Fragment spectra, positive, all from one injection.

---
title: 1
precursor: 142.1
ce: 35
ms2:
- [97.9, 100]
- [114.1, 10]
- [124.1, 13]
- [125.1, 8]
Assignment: The ion is C6H12N3O+. This scan alone may not settle the call. Elutes at 800 s.

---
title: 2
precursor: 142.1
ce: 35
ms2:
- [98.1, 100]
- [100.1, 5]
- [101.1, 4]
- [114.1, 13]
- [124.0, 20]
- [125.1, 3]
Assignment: The ion is C6H12N3O+. This scan alone may not settle the call. Elutes at 802 s.

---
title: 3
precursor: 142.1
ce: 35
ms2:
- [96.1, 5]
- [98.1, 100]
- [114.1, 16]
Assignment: The ion is C6H12N3O+. This scan alone may not settle the call. Elutes at 804 s.

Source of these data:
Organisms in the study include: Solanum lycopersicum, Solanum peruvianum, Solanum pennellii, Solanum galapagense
Acquired on: LTQ-FT (Thermo Fisher Scientific)
Sample: organism: Solanum lycopersicum; tissue: fruit; cultivar: Furikoma
Study: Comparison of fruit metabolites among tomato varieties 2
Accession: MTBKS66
